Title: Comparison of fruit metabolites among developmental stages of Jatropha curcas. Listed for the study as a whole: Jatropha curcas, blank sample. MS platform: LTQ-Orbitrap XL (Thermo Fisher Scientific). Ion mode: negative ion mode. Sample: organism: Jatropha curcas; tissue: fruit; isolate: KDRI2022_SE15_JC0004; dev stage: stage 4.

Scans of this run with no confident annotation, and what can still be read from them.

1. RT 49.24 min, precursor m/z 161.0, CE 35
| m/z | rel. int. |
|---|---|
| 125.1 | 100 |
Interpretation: Tentative composition C6H3Cl2O-. Possibly formed in the source.

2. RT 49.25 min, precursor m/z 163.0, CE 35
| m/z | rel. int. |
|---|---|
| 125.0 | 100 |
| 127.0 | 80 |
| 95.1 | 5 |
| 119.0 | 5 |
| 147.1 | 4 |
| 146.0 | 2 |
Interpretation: Reads as inorganic or metal-containing ion.

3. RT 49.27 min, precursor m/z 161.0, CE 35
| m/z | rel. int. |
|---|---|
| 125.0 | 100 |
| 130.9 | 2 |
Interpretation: The ion is C6H3Cl2O-. Possibly formed in the source.

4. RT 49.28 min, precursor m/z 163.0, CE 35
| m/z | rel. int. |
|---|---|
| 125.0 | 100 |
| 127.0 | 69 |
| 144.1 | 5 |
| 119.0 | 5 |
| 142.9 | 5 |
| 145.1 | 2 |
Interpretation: Reads as inorganic or metal-containing ion. This scan alone may not settle the call.

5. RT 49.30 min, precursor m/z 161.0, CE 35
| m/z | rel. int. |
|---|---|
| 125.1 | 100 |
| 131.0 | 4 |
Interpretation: Tentative composition C6H3Cl2O-. Possibly formed in the source.

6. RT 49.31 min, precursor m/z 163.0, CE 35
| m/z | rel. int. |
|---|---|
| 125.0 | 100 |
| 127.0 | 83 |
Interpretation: Reads as inorganic or metal-containing ion. This scan alone may not settle the call.

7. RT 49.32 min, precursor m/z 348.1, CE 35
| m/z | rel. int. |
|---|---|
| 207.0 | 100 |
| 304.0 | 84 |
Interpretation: [M-H]- of C16H19N3O4S; a weak lead is Ampicillin, CC1(C)SC2C(NC(=O)C(N)c3ccccc3)C(=O)N2C1C(=O)O or something close to it. This scan alone may not settle the call.
Candidates for C16H19N3O4S [M-H]-, with the chance of each: Ampicillin, CC1(C)SC2C(NC(=O)C(N)c3ccccc3)C(=O)N2C1C(=O)O (68%) | Penicillin T, CC1(C)SC2C(NC(=O)Cc3ccc(N)cc3)C(=O)N2C1C(=O)O (3%) | other (29%)

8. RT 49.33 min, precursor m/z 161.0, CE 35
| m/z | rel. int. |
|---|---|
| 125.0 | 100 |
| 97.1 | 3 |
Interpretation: Tentative composition C6H3Cl2O-. Possibly formed in the source.

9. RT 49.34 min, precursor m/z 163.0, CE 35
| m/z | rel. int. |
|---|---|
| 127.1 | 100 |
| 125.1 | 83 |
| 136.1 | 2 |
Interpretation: Reads as inorganic or metal-containing ion. This scan alone may not settle the call.

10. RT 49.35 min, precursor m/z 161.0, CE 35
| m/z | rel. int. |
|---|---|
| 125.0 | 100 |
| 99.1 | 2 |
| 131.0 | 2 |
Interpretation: Tentative composition C6H3Cl2O-. Possibly formed in the source.

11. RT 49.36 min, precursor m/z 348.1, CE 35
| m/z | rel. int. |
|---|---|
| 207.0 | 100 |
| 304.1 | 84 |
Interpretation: [M-H]- of C16H19N3O4S; a weak lead is Ampicillin, CC1(C)SC2C(NC(=O)C(N)c3ccccc3)C(=O)N2C1C(=O)O or something close to it. This scan alone may not settle the call.
Candidates for C16H19N3O4S [M-H]-, with the chance of each: Ampicillin, CC1(C)SC2C(NC(=O)C(N)c3ccccc3)C(=O)N2C1C(=O)O (56%) | CC1(C)SC2CN(NC(=O)Cc3ccccc3)C(=O)N2C1C(=O)O (6%) | Penicillin T, CC1(C)SC2C(NC(=O)Cc3ccc(N)cc3)C(=O)N2C1C(=O)O (6%) | cephradine, CC1=C(C(=O)O)N2C(=O)C(NC(=O)C(N)C3=CCC=CC3)C2SC1 (4%) | other (28%)

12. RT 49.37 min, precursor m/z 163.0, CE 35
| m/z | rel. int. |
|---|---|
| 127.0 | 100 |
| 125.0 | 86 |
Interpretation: Reads as inorganic or metal-containing ion. This scan alone may not settle the call.

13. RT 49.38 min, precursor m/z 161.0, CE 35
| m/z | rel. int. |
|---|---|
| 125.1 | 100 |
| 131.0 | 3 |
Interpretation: Tentative composition C6H3Cl2O-. Possibly formed in the source.

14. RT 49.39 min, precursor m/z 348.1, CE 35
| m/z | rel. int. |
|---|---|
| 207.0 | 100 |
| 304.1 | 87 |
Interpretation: [M-H]- of C16H19N3O4S; a weak lead is Ampicillin, CC1(C)SC2C(NC(=O)C(N)c3ccccc3)C(=O)N2C1C(=O)O or something close to it. This scan alone may not settle the call.
Candidates for C16H19N3O4S [M-H]-, with the chance of each: Ampicillin, CC1(C)SC2C(NC(=O)C(N)c3ccccc3)C(=O)N2C1C(=O)O (56%) | CC1(C)SC2CN(NC(=O)Cc3ccccc3)C(=O)N2C1C(=O)O (6%) | Penicillin T, CC1(C)SC2C(NC(=O)Cc3ccc(N)cc3)C(=O)N2C1C(=O)O (6%) | cephradine, CC1=C(C(=O)O)N2C(=O)C(NC(=O)C(N)C3=CCC=CC3)C2SC1 (4%) | other (28%)

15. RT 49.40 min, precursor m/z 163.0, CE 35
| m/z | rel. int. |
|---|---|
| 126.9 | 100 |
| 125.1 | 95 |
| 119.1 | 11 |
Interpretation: Reads as inorganic or metal-containing ion. This scan alone may not settle the call.

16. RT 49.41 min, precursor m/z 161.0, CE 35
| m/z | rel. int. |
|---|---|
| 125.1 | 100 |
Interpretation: Tentative composition C6H3Cl2O-. Possibly formed in the source.

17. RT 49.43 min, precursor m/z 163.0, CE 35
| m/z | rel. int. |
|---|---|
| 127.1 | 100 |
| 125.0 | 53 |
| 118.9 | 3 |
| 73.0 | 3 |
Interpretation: Reads as inorganic or metal-containing ion. This scan alone may not settle the call.

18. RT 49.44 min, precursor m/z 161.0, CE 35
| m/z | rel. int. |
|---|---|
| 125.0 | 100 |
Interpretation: Tentative composition C6H3Cl2O-. Possibly formed in the source.

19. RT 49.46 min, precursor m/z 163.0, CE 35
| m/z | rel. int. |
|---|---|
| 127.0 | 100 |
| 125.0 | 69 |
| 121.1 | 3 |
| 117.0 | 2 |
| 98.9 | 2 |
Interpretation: Reads as inorganic or metal-containing ion. This scan alone may not settle the call.

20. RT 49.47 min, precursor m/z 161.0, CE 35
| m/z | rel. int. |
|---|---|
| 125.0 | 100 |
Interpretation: Tentative composition C6H3Cl2O-. Possibly formed in the source.

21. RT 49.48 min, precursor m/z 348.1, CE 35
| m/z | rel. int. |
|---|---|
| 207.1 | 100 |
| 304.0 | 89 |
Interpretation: [M-H]- of C16H19N3O4S; a weak lead is Ampicillin, CC1(C)SC2C(NC(=O)C(N)c3ccccc3)C(=O)N2C1C(=O)O or something close to it. This scan alone may not settle the call.
Candidates for C16H19N3O4S [M-H]-, with the chance of each: Ampicillin, CC1(C)SC2C(NC(=O)C(N)c3ccccc3)C(=O)N2C1C(=O)O (56%) | CC1(C)SC2CN(NC(=O)Cc3ccccc3)C(=O)N2C1C(=O)O (6%) | Penicillin T, CC1(C)SC2C(NC(=O)Cc3ccc(N)cc3)C(=O)N2C1C(=O)O (6%) | cephradine, CC1=C(C(=O)O)N2C(=O)C(NC(=O)C(N)C3=CCC=CC3)C2SC1 (4%) | other (28%)

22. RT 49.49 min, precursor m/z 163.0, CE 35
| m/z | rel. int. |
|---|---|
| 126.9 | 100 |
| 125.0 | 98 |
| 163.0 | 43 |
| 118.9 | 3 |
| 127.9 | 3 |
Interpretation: Reads as inorganic or metal-containing ion. This scan alone may not settle the call.

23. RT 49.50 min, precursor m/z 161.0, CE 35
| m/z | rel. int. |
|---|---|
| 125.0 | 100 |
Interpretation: Tentative composition C6H3Cl2O-. Possibly formed in the source.

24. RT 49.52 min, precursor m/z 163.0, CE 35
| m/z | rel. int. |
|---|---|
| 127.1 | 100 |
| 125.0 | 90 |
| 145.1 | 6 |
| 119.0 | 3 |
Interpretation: Reads as inorganic or metal-containing ion. This scan alone may not settle the call.

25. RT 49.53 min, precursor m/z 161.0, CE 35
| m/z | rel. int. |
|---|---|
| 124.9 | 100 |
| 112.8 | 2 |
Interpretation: Tentative composition C6H3Cl2O-. Possibly formed in the source.
